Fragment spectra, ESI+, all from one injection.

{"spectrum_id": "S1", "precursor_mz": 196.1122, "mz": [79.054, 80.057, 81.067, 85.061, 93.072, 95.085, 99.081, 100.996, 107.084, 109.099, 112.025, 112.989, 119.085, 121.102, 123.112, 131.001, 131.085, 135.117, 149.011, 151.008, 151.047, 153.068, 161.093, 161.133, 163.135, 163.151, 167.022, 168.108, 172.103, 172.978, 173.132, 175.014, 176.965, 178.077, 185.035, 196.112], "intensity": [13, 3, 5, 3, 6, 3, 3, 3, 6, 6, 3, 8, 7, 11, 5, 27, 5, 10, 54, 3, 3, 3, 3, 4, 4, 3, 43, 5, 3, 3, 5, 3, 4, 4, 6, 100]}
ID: Tentative composition C14H14N+. Possibly formed in the source. Some main peaks are unassigned, so the spectrum may be mixed. tR 8.2 min.

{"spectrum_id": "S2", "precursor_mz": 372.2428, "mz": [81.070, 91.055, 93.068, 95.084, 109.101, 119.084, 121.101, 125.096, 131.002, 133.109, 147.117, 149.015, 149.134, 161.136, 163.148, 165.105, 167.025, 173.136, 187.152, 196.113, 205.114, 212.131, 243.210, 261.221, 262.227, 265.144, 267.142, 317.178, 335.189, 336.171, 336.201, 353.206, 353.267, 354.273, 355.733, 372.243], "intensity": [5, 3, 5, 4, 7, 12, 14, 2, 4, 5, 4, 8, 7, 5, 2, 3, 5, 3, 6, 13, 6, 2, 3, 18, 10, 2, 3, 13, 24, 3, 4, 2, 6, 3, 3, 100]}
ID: Fragments with one fitting formula: 163.148 C12H19+, 147.117 C11H15+, 125.096 C8H13O+, 121.101 C9H13+, 109.101 C8H13+, 81.070 C6H9+. No formula scored well. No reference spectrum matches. tR 8.2 min.

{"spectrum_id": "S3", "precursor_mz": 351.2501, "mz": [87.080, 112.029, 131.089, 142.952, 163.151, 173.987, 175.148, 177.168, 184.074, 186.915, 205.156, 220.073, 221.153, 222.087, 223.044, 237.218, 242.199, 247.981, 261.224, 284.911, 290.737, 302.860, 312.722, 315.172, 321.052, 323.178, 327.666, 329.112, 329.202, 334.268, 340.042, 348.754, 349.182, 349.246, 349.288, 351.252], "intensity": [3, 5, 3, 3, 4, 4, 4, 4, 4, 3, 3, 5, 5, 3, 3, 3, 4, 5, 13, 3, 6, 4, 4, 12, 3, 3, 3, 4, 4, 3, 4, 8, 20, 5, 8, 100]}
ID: The ion is C19H36NaO4+. Another ion of the same compound would help confirm this. tR 8.4 min.

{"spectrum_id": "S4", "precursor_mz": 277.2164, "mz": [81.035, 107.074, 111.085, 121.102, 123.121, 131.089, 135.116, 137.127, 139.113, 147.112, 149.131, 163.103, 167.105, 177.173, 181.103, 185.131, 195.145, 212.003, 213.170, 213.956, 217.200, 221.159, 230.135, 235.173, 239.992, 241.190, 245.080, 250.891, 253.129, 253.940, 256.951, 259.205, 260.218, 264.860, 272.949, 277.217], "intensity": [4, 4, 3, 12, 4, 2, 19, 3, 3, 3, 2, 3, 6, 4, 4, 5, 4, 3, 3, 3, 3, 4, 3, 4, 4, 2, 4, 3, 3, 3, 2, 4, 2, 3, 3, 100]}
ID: The ion is C18H29O2+. tR 8.4 min.

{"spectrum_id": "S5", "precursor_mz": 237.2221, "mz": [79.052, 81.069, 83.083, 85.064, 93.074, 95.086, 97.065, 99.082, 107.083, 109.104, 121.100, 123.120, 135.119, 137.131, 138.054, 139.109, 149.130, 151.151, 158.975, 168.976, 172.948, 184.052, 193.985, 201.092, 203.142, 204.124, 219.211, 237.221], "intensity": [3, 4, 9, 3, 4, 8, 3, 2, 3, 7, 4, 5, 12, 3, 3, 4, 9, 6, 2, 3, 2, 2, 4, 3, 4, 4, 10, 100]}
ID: The ion is C16H29O+. tR 8.5 min.

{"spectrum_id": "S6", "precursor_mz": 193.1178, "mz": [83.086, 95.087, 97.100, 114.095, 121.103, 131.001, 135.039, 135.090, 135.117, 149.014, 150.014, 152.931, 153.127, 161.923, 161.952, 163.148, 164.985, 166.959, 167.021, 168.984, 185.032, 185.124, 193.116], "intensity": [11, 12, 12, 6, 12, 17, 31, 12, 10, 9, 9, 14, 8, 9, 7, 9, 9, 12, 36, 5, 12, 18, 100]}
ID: No formula scored well. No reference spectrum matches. tR 8.5 min.

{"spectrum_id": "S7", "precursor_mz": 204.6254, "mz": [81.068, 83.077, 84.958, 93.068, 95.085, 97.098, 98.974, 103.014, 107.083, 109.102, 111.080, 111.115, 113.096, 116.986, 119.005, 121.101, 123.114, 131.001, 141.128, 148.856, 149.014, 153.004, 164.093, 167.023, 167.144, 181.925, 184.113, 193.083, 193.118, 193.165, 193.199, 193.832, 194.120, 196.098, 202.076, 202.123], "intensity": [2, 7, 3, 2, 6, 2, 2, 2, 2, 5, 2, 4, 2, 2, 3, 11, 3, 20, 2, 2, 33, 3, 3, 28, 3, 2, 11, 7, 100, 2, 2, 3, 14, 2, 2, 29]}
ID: No formula scored well. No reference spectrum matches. tR 8.5 min.

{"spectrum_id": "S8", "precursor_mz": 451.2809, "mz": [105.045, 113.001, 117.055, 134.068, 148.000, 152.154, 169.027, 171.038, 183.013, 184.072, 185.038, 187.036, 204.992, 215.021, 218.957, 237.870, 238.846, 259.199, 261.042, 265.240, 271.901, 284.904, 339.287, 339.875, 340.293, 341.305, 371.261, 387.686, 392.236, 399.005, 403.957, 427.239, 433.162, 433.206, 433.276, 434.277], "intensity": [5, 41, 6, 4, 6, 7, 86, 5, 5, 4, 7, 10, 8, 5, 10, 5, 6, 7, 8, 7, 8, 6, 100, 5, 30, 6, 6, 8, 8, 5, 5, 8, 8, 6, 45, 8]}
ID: Tentative composition C22H44O7P+. This scan alone may not settle the call. tR 8.6 min.

{"spectrum_id": "S9", "precursor_mz": 439.2812, "mz": [88.040, 89.054, 98.971, 109.101, 127.016, 133.103, 154.977, 155.010, 155.097, 175.153, 180.952, 183.042, 184.042, 201.051, 313.280, 313.740, 314.278, 317.203, 323.081, 337.214, 339.143, 352.207, 355.180, 360.171, 368.199, 371.268, 381.294, 386.069, 386.696, 406.272, 409.116, 421.269, 421.669, 422.286, 423.359, 437.207], "intensity": [7, 7, 8, 7, 20, 7, 9, 35, 6, 8, 7, 100, 6, 21, 70, 8, 22, 6, 9, 13, 9, 7, 5, 7, 6, 6, 6, 8, 6, 7, 5, 44, 5, 7, 9, 8], "ion": ["", "", "", "C8H13+", "C2H8O4P+", "", "", "C3H8O5P+", "", "", "", "C5H12O5P+", "", "", "", "", "", "", "", "C16H34O5P+", "", "", "", "", "", "", "", "", "", "", "", "", "", "", "", ""]}
ID: Tentatively CCCCCCCCCCCCCCCC(=O)OCC(O)COP(=O)(O)OCC or a related isomer (C21H43O7P, [M+H]+). Likely class: Glycerophospholipids. This scan alone may not settle the call. Estimated probability 0.50. tR 8.6 min.
Ranked candidates for C21H43O7P [M+H]+: CCCCCCCCCCCCCCCC(=O)OCC(O)COP(=O)(O)OCC (0.50); CCCCCCCCCCCCCCCC(=O)OCC(O)COP(=O)(OC)OC (0.08); none of these (0.42)

{"spectrum_id": "S10", "precursor_mz": 731.5438, "mz": [131.003, 149.014, 184.074, 197.123, 206.125, 243.142, 337.207, 374.258, 374.760, 375.263, 377.267, 378.271, 379.270, 551.399, 551.899, 552.401, 552.901], "intensity": [1, 1, 3, 2, 2, 4, 4, 26, 11, 2, 100, 19, 2, 13, 8, 4, 1], "ion": ["", "", "", "", "", "", "", "", "", "", "C21H38NaO4+", "", "", "", "", "", ""]}
ID: Likely the lipid MG 18:2 (C21H38O4, [2M+Na]+). Another ion of the same compound would help confirm this. Estimated probability 0.90. tR 8.7 min.

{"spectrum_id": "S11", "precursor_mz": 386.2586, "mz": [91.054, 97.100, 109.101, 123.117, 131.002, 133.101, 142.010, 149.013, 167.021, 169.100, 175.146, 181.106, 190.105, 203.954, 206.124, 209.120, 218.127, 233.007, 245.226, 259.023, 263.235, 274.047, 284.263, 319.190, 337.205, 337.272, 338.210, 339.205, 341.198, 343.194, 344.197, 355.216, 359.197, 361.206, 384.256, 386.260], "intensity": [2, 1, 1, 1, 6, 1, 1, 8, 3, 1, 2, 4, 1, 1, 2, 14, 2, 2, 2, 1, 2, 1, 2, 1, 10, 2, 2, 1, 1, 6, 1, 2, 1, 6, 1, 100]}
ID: Losses from the precursor: CH5N to 355.216. Fragments with one fitting formula: 123.117 C9H15+, 109.101 C8H13+. No formula scored well. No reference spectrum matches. tR 8.8 min.

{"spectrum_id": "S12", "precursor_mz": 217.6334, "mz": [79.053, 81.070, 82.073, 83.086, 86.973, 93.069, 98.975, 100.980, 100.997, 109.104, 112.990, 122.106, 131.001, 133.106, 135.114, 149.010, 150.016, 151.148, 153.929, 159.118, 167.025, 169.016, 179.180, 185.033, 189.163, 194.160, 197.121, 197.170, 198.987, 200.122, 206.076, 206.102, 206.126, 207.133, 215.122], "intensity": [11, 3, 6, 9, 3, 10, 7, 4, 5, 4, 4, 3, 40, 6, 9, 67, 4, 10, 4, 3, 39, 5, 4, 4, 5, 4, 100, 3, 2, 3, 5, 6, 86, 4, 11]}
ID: No formula scored well. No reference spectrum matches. tR 8.9 min.

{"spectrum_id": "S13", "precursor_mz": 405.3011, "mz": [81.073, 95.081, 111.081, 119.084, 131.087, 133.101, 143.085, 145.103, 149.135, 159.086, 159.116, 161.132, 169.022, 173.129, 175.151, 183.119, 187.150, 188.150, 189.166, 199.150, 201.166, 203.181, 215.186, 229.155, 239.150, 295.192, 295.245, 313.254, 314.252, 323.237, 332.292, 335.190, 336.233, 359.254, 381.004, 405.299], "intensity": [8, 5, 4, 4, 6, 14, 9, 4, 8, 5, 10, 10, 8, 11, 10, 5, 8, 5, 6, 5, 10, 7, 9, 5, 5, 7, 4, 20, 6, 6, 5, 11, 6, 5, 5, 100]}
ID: Tentative composition C25H41O4+. This scan alone may not settle the call. tR 9.0 min.

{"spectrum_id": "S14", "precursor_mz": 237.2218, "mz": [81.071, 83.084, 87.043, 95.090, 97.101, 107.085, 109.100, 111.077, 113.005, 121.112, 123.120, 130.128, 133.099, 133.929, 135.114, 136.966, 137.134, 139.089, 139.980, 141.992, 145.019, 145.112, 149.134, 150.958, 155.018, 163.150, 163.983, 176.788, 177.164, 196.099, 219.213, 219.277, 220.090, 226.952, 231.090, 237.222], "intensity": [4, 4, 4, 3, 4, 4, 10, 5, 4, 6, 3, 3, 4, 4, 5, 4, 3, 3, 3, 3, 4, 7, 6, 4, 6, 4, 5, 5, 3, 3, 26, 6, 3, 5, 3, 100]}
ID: The ion is C16H29O+. tR 9.2 min.

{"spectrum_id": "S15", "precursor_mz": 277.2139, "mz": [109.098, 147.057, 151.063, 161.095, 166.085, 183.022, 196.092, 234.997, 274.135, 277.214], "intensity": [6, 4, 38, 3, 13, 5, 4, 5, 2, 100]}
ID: The ion is C16H30NaO2+. Another ion of the same compound would help confirm this. tR 9.2 min.

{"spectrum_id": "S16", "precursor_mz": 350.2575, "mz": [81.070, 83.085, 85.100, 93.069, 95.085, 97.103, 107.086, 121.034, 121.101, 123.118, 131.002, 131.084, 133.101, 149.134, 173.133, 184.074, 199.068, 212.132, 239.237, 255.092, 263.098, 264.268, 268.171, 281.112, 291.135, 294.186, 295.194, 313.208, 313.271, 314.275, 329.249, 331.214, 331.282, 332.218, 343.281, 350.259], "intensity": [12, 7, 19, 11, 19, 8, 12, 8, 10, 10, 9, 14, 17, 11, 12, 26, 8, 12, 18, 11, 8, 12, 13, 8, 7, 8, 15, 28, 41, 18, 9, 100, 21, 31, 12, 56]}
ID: Fragments with one fitting formula: 133.101 C10H13+, 121.101 C9H13+, 107.086 C8H11+, 83.085 C6H11+, 81.070 C6H9+. No formula scored well. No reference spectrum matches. tR 9.3 min.

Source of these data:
Sample origin: Mus musculus
Instrument: Bruker impact HD (Q-TOF)
Study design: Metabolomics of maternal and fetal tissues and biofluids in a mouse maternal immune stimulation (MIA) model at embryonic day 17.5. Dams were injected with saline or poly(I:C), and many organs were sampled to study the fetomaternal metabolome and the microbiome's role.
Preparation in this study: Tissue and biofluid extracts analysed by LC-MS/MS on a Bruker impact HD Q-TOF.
Material: maternal small intestine
Time: embryonic day 17.5
Treatment: saline (vehicle control)
Study: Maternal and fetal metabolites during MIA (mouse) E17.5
Tags: Microbiome, pregnancy, fetomaternal
Repository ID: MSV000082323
